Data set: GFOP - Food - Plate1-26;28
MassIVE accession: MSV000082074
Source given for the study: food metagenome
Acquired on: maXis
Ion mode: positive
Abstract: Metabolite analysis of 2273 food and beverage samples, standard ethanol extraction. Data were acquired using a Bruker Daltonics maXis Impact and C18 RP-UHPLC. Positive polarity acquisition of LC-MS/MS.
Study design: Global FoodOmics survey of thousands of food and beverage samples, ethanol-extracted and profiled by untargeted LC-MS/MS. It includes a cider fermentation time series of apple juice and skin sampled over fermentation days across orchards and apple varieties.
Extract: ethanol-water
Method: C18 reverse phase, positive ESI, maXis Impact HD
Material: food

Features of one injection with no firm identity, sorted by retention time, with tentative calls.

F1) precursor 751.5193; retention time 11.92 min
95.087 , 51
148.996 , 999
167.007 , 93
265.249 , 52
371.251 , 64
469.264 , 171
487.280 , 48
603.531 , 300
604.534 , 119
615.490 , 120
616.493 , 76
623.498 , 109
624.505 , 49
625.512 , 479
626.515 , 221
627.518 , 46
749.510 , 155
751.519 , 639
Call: Ion C41H77NaO8P+, likely [M+Na]+ of C41H77O8P; structure open. Class: Glycerophospholipids. Estimated probability 0.96.
Structure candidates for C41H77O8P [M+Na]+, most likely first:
- CCCCCCCCC=CCCCCCCCC(=O)OCC(COP(=O)(O)OCC)OC(=O)CCCCCCCC=CCCCCCCCC: 0.30
- CCCCCCCCC=CCCCCCCCC(=O)OCC(COP(=O)(OC)OC)OC(=O)CCCCCCCC=CCCCCCCCC: 0.07
- something else: 0.63
Peaks:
- 95.087: C7H11+
- 148.996: C2H7NaO4P+
- 167.007: C2H9NaO5P+
- 265.249: C16H34NaO+
- 751.519: C41H77NaO8P+ (precursor)

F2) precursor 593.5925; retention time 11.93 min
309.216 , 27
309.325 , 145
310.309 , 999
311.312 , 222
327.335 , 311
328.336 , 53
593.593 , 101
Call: Likely CCCCCCCCCCCCCCCCCC(=O)NCCNC(=O)CCCCCCCCCCCCCCCCC or a close isomer (C38H76N2O2, [M+H]+). Estimated probability 0.75.
Structure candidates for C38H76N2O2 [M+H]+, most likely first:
- CCCCCCCCCCCCCCCCCC(=O)NCCNC(=O)CCCCCCCCCCCCCCCCC: 0.75
- something else: 0.25
Peaks:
- 309.325: C20H41N2+
- 310.309: C20H40NO+
- 327.335: C20H43N2O+
- 593.593: C38H77N2O2+ (precursor)

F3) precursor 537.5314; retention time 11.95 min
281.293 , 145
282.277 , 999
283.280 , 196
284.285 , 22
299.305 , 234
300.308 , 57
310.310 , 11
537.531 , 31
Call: Tentatively N-[2-(hexadecanoylamino)ethyl]hexadecanamide, CCCCCCCCCCCCCCCC(=O)NCCNC(=O)CCCCCCCCCCCCCCC or a related isomer (C34H68N2O2, [M+H]+). Class: Fatty Acyls. Estimated probability 0.68.
Structure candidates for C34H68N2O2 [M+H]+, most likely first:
- N-[2-(hexadecanoylamino)ethyl]hexadecanamide, CCCCCCCCCCCCCCCC(=O)NCCNC(=O)CCCCCCCCCCCCCCC: 0.68
- something else: 0.32
Peaks:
- 281.293: C18H37N2+
- 282.277: C18H36NO+
- 299.305: C18H39N2O+
- 537.531: C34H69N2O2+ (precursor)

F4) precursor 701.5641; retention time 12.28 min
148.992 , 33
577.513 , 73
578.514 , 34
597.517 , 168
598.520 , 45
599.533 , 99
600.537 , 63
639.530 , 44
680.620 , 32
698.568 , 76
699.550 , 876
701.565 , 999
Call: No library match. Candidate ion formulas, none certain: C39H77N2O8+ 0.09.

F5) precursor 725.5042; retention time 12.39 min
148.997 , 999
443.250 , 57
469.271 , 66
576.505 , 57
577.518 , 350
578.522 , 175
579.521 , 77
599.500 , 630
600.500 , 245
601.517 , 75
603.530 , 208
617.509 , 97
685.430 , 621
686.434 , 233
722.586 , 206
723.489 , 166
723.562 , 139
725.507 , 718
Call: Ion C39H75NaO8P+, likely [M+Na]+ of C39H75O8P; structure open. Estimated probability 0.92.
Structure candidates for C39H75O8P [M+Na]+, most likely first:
- 1-palmitoyl-2-oleoyl-glycero-3-phosphoethanol, CCCCCCCCC=CCCCCCCCC(=O)OC(COC(=O)CCCCCCCCCCCCCCC)COP(=O)(O)OCC: 0.30
- CCCCCCCCC=CCCCCCCCC(=O)OCC(COP(=O)(O)OCC)OC(=O)CCCCCCCCCCCCCCC: 0.11
- something else: 0.59
Peaks:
- 148.997: C2H7NaO4P+
- 443.250: C21H41NaO6P+
- 469.271: C23H43NaO6P+
- 599.500: C37H68NaO4+
- 601.517: C37H70NaO4+
- 725.507: C39H75NaO8P+ (precursor)

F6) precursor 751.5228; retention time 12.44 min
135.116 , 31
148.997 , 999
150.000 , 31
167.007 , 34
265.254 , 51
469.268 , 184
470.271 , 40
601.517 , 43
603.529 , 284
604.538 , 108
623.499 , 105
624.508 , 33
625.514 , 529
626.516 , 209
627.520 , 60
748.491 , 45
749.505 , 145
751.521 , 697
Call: Ion C41H77NaO8P+, likely [M+Na]+ of C41H77O8P; structure open. Estimated probability 0.98.
Structure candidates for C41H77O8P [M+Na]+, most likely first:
- CCCCCCCCC=CCCCCCCCC(=O)OCC(COP(=O)(O)OCC)OC(=O)CCCCCCCC=CCCCCCCCC: 0.30
- CCCCCCCCC=CCCCCCCCC(=O)OCC(COP(=O)(OC)OC)OC(=O)CCCCCCCC=CCCCCCCCC: 0.07
- something else: 0.63
Peaks:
- 148.997: C2H7NaO4P+
- 265.254: C18H33O+
- 751.521: C41H77NaO8P+ (precursor)

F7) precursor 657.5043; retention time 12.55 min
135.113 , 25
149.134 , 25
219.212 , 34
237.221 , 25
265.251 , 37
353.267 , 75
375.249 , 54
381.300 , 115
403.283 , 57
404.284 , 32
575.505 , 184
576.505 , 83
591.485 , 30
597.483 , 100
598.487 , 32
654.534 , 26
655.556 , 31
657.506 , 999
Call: Ion C39H70NaO6+, likely [M+Na]+ of C39H70O6; structure open. This scan alone may not settle the call. Estimated probability 0.89.
Peaks:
- 149.134: C11H17+
- 219.212: C16H27+
- 597.483: C37H66NaO4+
- 657.506: C39H70NaO6+ (precursor)

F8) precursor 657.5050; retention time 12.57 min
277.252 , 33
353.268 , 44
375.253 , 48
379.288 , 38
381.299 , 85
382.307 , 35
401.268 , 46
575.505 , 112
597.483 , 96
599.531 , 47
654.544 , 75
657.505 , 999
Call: Ion formula probably C39H70NaO6+.
Peaks:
- 379.288: C23H39O4+
- 401.268: C23H38NaO4+
- 597.483: C37H66NaO4+
- 657.505: C39H70NaO6+ (precursor)

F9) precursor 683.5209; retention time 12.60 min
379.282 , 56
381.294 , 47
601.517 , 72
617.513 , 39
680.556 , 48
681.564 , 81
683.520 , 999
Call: Ion formula probably C41H72NaO6+. This scan alone may not settle the call. Estimated probability 0.72.
Peaks:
- 381.294: C21H42NaO4+
- 683.520: C41H72NaO6+ (precursor)

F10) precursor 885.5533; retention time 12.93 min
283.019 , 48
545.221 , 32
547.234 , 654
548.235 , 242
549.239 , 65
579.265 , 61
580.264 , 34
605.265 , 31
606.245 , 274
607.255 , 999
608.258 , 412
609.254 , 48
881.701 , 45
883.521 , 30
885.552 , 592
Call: Ion C55H73N4O6+, likely [M+H]+ of C55H72N4O6; structure open. Estimated probability 0.90.
Structure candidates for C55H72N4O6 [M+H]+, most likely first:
- C=CC1=C(C)C2=NC1=CC1=NC(=C(CC)C1=CO)C=c1[nH]c3c(c1C)C(=O)C(C(=O)OC)C=3C1=NC(=C2)C(C)C1CCC(=O)OCC=C(C)CCCC(C)CCCC(C)CCCC(C)C: 0.30
- C=CC1=C(C)C2=NC1=CC1=NC(=CC3=NC4=C(C5=NC(=C2)C(C)C5CCC(=O)OCC=C(C)CCCC(C)CCCC(C)CCCC(C)C)C(O)(C(=O)OC)C(=O)C4=C3C)C(CC)=C1C: 0.07
- C=CC1=C2C=C3N=C(C=c4[nH]c5c(c4C)C(=O)C(C(=O)OC)C=5C4=NC(=CC(=N2)C1=CO)C(C)C4CCC(=O)OCC=C(C)CCCC(C)CCCC(C)CCCC(C)C)C(CC)=C3C: 0.04
- something else: 0.59
Peaks:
- 547.234: C33H31N4O4+
- 579.265: C34H35N4O5+
- 607.255: C35H35N4O6+
- 885.552: C55H73N4O6+ (precursor)

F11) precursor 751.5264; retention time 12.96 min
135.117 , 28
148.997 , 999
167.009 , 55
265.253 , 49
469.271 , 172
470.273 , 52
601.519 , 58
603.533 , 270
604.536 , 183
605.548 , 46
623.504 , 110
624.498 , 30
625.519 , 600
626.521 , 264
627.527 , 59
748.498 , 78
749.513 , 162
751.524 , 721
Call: Ion C41H77NaO8P+, likely [M+Na]+ of C41H77O8P; structure open. Estimated probability 0.99.
Structure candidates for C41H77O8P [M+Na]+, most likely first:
- CCCCCCCCC=CCCCCCCCC(=O)OCC(COP(=O)(O)OCC)OC(=O)CCCCCCCC=CCCCCCCCC: 0.30
- CCCCCCCCC=CCCCCCCCC(=O)OCC(COP(=O)(OC)OC)OC(=O)CCCCCCCC=CCCCCCCCC: 0.07
- something else: 0.63
Peaks:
- 148.997: C2H7NaO4P+
- 751.524: C41H77NaO8P+ (precursor)

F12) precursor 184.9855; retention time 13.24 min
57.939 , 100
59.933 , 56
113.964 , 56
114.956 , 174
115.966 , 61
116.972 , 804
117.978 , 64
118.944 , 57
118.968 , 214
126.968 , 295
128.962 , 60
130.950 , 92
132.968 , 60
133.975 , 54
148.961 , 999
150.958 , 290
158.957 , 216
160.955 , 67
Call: Reads as inorganic or metal-containing ion. Estimated probability 0.80.
